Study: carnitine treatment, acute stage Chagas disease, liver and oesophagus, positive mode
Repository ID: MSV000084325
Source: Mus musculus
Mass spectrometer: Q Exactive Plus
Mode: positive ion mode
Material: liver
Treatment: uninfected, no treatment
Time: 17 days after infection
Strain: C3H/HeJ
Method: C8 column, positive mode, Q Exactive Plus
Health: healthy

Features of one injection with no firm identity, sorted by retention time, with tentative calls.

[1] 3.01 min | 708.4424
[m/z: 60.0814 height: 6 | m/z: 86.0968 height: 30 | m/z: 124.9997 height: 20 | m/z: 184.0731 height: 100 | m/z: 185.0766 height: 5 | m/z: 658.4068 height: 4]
Best ion formula, uncertain: C35H67NO11P+.
Peaks:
60.0814: C3H10N+
86.0968: C5H12N+
124.9997: C2H6O4P+
184.0731: C5H15NO4P+
658.4068: C34H61NO9P+ loss of CH6O2

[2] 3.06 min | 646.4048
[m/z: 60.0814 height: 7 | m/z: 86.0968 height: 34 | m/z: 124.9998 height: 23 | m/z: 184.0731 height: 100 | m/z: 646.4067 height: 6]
Best ion formula, uncertain: C33H61NO9P+.
Peaks:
60.0814: C3H10N+
86.0968: C5H12N+
124.9998: C2H6O4P+
184.0731: C5H15NO4P+
646.4067: C33H61NO9P+ (precursor)

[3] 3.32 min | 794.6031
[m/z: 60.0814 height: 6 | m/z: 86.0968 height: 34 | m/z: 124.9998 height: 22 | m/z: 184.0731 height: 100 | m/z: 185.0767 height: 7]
Best ion formula, uncertain: C44H86NNaO7P+. Class: Glycerophospholipids. Another ion of the same compound would help confirm this. Confidence 0.89.
Peaks:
60.0814: C3H10N+
86.0968: C5H12N+

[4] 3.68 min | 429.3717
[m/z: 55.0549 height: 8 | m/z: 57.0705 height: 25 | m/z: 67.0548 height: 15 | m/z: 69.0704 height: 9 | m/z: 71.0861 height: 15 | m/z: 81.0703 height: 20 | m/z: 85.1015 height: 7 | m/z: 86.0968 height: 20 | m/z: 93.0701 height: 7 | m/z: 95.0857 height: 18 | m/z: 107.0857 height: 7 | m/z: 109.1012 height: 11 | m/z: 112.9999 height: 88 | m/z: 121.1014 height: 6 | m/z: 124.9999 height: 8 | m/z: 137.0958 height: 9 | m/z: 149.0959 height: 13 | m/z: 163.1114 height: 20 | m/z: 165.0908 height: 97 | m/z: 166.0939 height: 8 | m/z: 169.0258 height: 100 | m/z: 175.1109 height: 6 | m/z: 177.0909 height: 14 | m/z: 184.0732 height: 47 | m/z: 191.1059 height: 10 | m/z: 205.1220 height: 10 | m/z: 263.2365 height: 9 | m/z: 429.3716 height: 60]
Low-mass fragments fit 121.1014 C9H13+, 109.1012 C8H13+, 107.0857 C8H11+, 95.0857 C7H11+, 93.0701 C7H9+, 86.0968 C5H12N+, 85.1015 C6H13+, 81.0703 C6H9+, 71.0861 C5H11+, 69.0704 C5H9+, 67.0548 C5H7+, 57.0705 C4H9+, 55.0549 C4H7+.

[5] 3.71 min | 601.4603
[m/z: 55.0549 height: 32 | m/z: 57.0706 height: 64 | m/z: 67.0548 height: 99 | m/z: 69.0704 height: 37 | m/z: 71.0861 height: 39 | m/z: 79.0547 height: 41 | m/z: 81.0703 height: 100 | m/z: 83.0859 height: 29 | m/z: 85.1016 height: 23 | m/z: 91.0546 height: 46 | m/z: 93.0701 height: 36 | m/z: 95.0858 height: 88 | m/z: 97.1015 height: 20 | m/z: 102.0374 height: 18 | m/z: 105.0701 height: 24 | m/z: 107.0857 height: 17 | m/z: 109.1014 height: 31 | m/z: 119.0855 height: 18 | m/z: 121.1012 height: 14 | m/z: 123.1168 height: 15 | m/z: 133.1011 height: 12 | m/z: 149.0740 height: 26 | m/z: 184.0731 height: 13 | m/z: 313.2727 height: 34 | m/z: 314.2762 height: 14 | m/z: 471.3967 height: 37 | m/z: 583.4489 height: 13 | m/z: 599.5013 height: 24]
Low-mass fragments fit 133.1011 C10H13+, 123.1168 C9H15+, 121.1012 C9H13+, 119.0855 C9H11+, 109.1014 C8H13+, 107.0857 C8H11+, 105.0701 C8H9+, 97.1015 C7H13+, 95.0858 C7H11+, 93.0701 C7H9+, 91.0546 C7H7+, 85.1016 C6H13+, 83.0859 C6H11+, 81.0703 C6H9+, 79.0547 C6H7+, 71.0861 C5H11+, 69.0704 C5H9+, 67.0548 C5H7+, 57.0706 C4H9+, 55.0549 C4H7+.

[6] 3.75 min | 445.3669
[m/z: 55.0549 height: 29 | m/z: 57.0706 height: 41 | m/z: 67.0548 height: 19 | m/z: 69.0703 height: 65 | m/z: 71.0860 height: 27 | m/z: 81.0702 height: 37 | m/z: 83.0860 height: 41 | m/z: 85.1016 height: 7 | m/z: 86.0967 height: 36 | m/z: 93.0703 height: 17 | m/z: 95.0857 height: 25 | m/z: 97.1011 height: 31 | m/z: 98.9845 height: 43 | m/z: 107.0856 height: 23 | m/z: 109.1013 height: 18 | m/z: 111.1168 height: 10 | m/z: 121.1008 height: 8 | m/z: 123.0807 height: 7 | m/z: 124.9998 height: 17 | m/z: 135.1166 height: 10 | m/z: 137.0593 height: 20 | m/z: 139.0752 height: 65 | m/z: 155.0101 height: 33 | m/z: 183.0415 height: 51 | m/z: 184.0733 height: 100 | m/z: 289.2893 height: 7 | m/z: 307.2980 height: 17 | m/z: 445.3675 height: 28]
Low-mass fragments fit 135.1166 C10H15+, 123.0807 C8H11O+, 121.1008 C9H13+, 111.1168 C8H15+, 109.1013 C8H13+, 107.0856 C8H11+, 97.1011 C7H13+, 95.0857 C7H11+, 93.0703 C7H9+, 86.0967 C5H12N+, 85.1016 C6H13+, 83.0860 C6H11+, 81.0702 C6H9+, 71.0860 C5H11+, 69.0703 C5H9+, 67.0548 C5H7+, 57.0706 C4H9+, 55.0549 C4H7+.

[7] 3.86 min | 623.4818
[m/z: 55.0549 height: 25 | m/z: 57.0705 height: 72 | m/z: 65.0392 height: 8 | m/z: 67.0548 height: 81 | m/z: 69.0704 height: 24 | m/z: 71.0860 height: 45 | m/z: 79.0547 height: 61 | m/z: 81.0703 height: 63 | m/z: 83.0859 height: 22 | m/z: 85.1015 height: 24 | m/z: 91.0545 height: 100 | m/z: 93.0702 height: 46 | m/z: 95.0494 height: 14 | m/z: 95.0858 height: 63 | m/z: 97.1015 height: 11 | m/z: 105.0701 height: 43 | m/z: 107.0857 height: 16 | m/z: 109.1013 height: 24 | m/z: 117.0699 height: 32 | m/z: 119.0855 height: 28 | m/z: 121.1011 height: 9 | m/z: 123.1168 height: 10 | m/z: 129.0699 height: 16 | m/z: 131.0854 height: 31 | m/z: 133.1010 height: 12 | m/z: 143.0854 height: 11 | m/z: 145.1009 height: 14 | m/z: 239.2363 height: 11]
Candidate ion formulas, none certain: C44H63O2+ 0.74. Top candidate: [M+H]+ of C44H62O2. Under C44H63O2+: fragments: 239.2363 C16H31O+, 145.1009 C11H13+, 143.0854 C11H11+, 133.1010 C10H13+, 131.0854 C10H11+, 129.0699 C10H9+, 123.1168 C9H15+, 121.1011 C9H13+, 119.0855 C9H11+, 117.0699 C9H9+, 109.1013 C8H13+, 107.0857 C8H11+, 105.0701 C8H9+, 97.1015 C7H13+, 95.0858 C7H11+, 95.0494 C6H7O+, 93.0702 C7H9+, 91.0545 C7H7+, 85.1015 C6H13+, 83.0859 C6H11+, 81.0703 C6H9+, 79.0547 C6H7+, 71.0860 C5H11+, 69.0704 C5H9+, 67.0548 C5H7+, 65.0392 C5H5+, 57.0705 C4H9+, 55.0549 C4H7+.

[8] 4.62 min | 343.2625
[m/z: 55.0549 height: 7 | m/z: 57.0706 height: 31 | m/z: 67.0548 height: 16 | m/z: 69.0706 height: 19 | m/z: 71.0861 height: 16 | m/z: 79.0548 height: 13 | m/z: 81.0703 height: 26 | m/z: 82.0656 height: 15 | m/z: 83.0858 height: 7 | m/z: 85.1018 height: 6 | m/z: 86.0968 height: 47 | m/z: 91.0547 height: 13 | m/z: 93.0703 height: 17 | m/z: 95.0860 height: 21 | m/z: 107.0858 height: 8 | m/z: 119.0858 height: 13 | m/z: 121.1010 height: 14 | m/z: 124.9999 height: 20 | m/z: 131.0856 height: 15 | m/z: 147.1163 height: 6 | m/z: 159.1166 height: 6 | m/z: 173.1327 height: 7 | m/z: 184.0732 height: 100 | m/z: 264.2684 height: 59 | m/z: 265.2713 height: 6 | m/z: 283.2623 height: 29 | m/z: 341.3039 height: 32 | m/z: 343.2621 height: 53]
Low-mass fragments fit 173.1327 C13H17+, 159.1166 C12H15+, 147.1163 C11H15+, 131.0856 C10H11+, 121.1010 C9H13+, 119.0858 C9H11+, 107.0858 C8H11+, 95.0860 C7H11+, 93.0703 C7H9+, 91.0547 C7H7+, 86.0968 C5H12N+, 85.1018 C6H13+, 83.0858 C6H11+, 82.0656 C5H8N+, 81.0703 C6H9+, 79.0548 C6H7+, 71.0861 C5H11+, 69.0706 C5H9+, 67.0548 C5H7+, 57.0706 C4H9+, 55.0549 C4H7+.

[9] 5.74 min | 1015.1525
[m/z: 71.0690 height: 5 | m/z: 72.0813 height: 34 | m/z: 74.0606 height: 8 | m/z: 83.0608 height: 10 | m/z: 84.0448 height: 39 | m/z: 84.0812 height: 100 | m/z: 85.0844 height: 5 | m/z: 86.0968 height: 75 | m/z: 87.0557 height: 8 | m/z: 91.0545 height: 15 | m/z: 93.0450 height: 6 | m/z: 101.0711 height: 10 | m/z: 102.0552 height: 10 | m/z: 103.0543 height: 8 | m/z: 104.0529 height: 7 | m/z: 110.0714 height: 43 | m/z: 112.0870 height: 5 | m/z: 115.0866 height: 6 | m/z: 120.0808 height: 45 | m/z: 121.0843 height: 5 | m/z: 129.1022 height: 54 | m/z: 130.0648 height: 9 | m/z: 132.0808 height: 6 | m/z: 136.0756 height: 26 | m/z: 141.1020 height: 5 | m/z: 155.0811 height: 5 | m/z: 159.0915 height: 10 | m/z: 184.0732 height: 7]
Low-mass fragments fit 159.0915 C10H11N2+, 132.0808 C9H10N+, 130.0648 C9H8N+, 120.0808 C8H10N+, 115.0866 C5H11N2O+, 110.0714 C5H8N3+, 103.0543 C8H7+, 102.0552 C4H8NO2+, 101.0711 C4H9N2O+, 93.0450 C5H5N2+, 91.0545 C7H7+, 87.0557 C3H7N2O+, 86.0968 C5H12N+, 84.0812 C5H10N+, 84.0448 C4H6NO+, 83.0608 C4H7N2+, 74.0606 C3H8NO+, 72.0813 C4H10N+.

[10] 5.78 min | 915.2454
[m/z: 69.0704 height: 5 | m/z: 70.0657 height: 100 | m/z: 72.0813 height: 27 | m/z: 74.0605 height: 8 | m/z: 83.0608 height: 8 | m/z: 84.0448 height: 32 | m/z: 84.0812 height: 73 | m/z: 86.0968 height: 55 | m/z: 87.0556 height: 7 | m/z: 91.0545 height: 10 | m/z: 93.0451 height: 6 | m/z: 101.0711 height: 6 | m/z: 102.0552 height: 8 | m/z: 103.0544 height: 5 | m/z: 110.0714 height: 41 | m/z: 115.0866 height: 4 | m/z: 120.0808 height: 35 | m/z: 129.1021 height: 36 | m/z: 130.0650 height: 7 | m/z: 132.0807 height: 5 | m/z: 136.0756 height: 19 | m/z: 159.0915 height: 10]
Low-mass fragments fit 159.0915 C10H11N2+, 130.0650 C9H8N+, 120.0808 C8H10N+, 110.0714 C5H8N3+, 102.0552 C4H8NO2+, 101.0711 C4H9N2O+, 93.0451 C5H5N2+, 91.0545 C7H7+, 87.0556 C3H7N2O+, 86.0968 C5H12N+, 84.0812 C5H10N+, 84.0448 C4H6NO+, 83.0608 C4H7N2+, 74.0605 C3H8NO+, 72.0813 C4H10N+, 70.0657 C4H8N+.

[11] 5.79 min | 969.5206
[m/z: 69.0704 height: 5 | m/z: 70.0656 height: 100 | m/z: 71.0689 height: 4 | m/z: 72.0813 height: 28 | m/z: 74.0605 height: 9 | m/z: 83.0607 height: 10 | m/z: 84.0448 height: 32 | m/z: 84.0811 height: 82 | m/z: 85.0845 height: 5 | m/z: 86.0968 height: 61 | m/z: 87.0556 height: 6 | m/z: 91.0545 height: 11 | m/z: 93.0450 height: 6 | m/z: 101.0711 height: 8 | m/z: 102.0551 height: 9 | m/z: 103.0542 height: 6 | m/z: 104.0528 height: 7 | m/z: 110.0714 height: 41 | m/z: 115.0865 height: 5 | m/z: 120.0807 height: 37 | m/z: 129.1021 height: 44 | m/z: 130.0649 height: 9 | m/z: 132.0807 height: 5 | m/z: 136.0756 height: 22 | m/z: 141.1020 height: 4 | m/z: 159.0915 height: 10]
Low-mass fragments fit 159.0915 C10H11N2+, 132.0807 C9H10N+, 130.0649 C9H8N+, 120.0807 C8H10N+, 115.0865 C5H11N2O+, 110.0714 C5H8N3+, 103.0542 C8H7+, 102.0551 C4H8NO2+, 101.0711 C4H9N2O+, 93.0450 C5H5N2+, 91.0545 C7H7+, 87.0556 C3H7N2O+, 86.0968 C5H12N+, 84.0811 C5H10N+, 84.0448 C4H6NO+, 83.0607 C4H7N2+, 74.0605 C3H8NO+, 72.0813 C4H10N+, 70.0656 C4H8N+.

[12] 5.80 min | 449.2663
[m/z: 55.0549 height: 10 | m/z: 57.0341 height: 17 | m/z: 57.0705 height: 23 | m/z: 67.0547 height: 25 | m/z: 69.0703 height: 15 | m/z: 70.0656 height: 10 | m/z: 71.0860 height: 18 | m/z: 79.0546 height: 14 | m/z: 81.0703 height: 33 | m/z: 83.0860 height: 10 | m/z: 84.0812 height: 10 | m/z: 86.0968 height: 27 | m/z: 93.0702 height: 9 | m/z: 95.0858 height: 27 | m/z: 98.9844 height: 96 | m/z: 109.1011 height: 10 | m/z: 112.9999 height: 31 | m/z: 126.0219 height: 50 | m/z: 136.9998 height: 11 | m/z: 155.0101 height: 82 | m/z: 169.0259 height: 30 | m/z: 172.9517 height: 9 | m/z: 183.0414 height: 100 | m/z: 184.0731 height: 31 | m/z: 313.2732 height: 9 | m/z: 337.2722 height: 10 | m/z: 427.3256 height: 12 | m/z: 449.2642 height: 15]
Low-mass fragments fit 109.1011 C8H13+, 95.0858 C7H11+, 93.0702 C7H9+, 86.0968 C5H12N+, 84.0812 C5H10N+, 83.0860 C6H11+, 81.0703 C6H9+, 79.0546 C6H7+, 71.0860 C5H11+, 70.0656 C4H8N+, 69.0703 C5H9+, 67.0547 C5H7+, 57.0705 C4H9+, 57.0341 C3H5O+, 55.0549 C4H7+.

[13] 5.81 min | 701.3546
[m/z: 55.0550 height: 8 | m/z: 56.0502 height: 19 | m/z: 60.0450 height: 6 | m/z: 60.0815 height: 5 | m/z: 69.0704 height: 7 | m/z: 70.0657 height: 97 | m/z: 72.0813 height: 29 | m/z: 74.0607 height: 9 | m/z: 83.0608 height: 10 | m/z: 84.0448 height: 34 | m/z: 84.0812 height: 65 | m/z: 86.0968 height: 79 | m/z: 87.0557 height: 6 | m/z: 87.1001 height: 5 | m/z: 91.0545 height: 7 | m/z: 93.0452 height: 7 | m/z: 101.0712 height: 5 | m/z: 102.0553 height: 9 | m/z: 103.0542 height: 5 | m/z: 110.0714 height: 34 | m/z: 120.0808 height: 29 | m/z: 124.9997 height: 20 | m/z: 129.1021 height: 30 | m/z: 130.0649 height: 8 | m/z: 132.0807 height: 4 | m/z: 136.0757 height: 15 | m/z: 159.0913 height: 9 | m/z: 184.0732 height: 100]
Low-mass fragments fit 159.0913 C10H11N2+, 130.0649 C9H8N+, 120.0808 C8H10N+, 110.0714 C5H8N3+, 103.0542 C8H7+, 102.0553 C4H8NO2+, 101.0712 C4H9N2O+, 93.0452 C5H5N2+, 91.0545 C7H7+, 87.0557 C3H7N2O+, 86.0968 C5H12N+, 84.0812 C5H10N+, 84.0448 C4H6NO+, 83.0608 C4H7N2+, 74.0607 C3H8NO+, 72.0813 C4H10N+, 70.0657 C4H8N+, 69.0704 C5H9+, 60.0815 C3H10N+, 60.0450 C2H6NO+, 56.0502 C3H6N+, 55.0550 C4H7+.

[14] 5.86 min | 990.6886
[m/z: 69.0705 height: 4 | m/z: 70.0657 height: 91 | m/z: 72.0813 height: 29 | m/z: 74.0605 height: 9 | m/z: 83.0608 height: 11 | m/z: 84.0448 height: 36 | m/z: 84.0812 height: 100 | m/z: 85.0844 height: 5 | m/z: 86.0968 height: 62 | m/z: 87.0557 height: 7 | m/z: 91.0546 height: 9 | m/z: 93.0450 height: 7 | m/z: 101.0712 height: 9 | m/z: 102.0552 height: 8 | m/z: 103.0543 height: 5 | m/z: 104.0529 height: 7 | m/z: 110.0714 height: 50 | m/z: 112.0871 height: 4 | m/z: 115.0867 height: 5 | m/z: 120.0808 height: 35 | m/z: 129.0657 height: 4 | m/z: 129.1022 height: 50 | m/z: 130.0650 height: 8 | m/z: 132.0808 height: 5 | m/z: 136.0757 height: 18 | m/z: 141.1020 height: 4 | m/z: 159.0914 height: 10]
Low-mass fragments fit 159.0914 C10H11N2+, 132.0808 C9H10N+, 130.0650 C9H8N+, 120.0808 C8H10N+, 110.0714 C5H8N3+, 102.0552 C4H8NO2+, 101.0712 C4H9N2O+, 93.0450 C5H5N2+, 91.0546 C7H7+, 87.0557 C3H7N2O+, 86.0968 C5H12N+, 84.0812 C5H10N+, 84.0448 C4H6NO+, 83.0608 C4H7N2+, 74.0605 C3H8NO+, 72.0813 C4H10N+, 70.0657 C4H8N+.

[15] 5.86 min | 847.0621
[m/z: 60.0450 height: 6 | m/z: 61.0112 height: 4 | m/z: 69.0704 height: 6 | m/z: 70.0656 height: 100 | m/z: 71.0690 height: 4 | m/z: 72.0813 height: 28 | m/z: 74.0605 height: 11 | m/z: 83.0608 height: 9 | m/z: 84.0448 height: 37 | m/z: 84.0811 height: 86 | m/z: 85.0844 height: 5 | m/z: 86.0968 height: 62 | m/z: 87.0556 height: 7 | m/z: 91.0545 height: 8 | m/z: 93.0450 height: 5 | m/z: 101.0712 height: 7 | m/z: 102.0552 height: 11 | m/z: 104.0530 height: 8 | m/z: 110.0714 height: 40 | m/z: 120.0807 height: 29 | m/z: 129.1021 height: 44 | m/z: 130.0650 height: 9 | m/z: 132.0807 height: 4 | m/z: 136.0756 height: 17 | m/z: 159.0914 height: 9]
Low-mass fragments fit 159.0914 C10H11N2+, 130.0650 C9H8N+, 120.0807 C8H10N+, 110.0714 C5H8N3+, 102.0552 C4H8NO2+, 101.0712 C4H9N2O+, 93.0450 C5H5N2+, 91.0545 C7H7+, 87.0556 C3H7N2O+, 86.0968 C5H12N+, 84.0811 C5H10N+, 84.0448 C4H6NO+, 83.0608 C4H7N2+, 74.0605 C3H8NO+, 72.0813 C4H10N+, 70.0656 C4H8N+, 69.0704 C5H9+, 60.0450 C2H6NO+.

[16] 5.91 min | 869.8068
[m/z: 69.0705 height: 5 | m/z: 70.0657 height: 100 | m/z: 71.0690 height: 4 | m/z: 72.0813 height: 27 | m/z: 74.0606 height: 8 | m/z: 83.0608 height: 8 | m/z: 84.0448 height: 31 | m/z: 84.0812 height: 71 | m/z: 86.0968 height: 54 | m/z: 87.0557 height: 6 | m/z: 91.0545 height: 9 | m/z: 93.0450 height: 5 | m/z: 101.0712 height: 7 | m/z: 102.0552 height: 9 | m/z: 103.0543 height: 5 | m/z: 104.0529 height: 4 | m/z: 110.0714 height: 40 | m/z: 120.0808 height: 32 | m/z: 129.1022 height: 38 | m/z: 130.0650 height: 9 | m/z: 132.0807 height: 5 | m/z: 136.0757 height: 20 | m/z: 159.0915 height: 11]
Low-mass fragments fit 159.0915 C10H11N2+, 132.0807 C9H10N+, 130.0650 C9H8N+, 120.0808 C8H10N+, 110.0714 C5H8N3+, 102.0552 C4H8NO2+, 101.0712 C4H9N2O+, 93.0450 C5H5N2+, 91.0545 C7H7+, 87.0557 C3H7N2O+, 86.0968 C5H12N+, 84.0812 C5H10N+, 84.0448 C4H6NO+, 83.0608 C4H7N2+, 74.0606 C3H8NO+, 72.0813 C4H10N+, 70.0657 C4H8N+.

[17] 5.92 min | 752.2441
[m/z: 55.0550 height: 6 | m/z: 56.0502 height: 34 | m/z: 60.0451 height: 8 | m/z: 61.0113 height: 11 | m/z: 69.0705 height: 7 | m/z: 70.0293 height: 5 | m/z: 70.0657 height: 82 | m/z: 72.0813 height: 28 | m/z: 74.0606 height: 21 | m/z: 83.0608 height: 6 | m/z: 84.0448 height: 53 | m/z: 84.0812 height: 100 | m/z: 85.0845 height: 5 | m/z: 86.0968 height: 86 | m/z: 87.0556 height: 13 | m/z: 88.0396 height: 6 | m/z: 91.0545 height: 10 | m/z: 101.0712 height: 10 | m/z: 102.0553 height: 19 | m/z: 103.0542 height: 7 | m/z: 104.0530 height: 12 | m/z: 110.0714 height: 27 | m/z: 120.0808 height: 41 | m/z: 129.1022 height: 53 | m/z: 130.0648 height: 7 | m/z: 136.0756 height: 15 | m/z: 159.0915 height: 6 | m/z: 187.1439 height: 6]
Low-mass fragments fit 159.0915 C10H11N2+, 130.0648 C9H8N+, 120.0808 C8H10N+, 110.0714 C5H8N3+, 103.0542 C8H7+, 102.0553 C4H8NO2+, 101.0712 C4H9N2O+, 91.0545 C7H7+, 88.0396 C3H6NO2+, 87.0556 C3H7N2O+, 86.0968 C5H12N+, 84.0812 C5H10N+, 84.0448 C4H6NO+, 83.0608 C4H7N2+, 74.0606 C3H8NO+, 72.0813 C4H10N+, 70.0657 C4H8N+, 70.0293 C3H4NO+, 69.0705 C5H9+, 60.0451 C2H6NO+, 56.0502 C3H6N+, 55.0550 C4H7+.

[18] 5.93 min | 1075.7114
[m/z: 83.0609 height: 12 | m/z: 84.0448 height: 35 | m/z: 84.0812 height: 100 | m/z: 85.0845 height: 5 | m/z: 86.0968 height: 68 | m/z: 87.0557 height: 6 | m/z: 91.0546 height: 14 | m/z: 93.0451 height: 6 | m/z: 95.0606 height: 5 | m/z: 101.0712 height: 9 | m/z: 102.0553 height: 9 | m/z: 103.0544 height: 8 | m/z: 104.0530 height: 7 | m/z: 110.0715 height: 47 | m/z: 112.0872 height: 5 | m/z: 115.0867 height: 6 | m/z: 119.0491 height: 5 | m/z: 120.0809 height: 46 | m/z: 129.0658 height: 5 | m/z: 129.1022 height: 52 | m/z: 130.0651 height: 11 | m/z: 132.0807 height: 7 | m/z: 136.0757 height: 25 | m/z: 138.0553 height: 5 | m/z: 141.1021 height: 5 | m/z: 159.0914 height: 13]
Low-mass fragments fit 159.0914 C10H11N2+, 138.0553 C7H8NO2+, 132.0807 C9H10N+, 130.0651 C9H8N+, 120.0809 C8H10N+, 115.0867 C5H11N2O+, 112.0872 C5H10N3+, 110.0715 C5H8N3+, 103.0544 C8H7+, 102.0553 C4H8NO2+, 101.0712 C4H9N2O+, 95.0606 C5H7N2+, 93.0451 C5H5N2+, 91.0546 C7H7+, 87.0557 C3H7N2O+, 86.0968 C5H12N+, 84.0812 C5H10N+, 84.0448 C4H6NO+, 83.0609 C4H7N2+.

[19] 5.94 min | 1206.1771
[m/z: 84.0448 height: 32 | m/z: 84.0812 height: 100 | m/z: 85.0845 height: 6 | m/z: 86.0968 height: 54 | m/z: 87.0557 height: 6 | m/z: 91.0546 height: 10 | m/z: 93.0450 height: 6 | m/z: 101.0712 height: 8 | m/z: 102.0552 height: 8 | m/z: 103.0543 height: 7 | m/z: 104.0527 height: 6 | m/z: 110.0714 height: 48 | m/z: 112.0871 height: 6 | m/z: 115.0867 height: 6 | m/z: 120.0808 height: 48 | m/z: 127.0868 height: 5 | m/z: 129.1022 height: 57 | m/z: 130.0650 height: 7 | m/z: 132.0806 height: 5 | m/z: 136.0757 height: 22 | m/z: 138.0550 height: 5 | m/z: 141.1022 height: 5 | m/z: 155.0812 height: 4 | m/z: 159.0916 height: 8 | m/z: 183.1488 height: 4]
Low-mass fragments fit 159.0916 C10H11N2+, 130.0650 C9H8N+, 120.0808 C8H10N+, 115.0867 C5H11N2O+, 112.0871 C5H10N3+, 110.0714 C5H8N3+, 103.0543 C8H7+, 102.0552 C4H8NO2+, 101.0712 C4H9N2O+, 93.0450 C5H5N2+, 91.0546 C7H7+, 87.0557 C3H7N2O+, 86.0968 C5H12N+, 84.0812 C5H10N+, 84.0448 C4H6NO+.
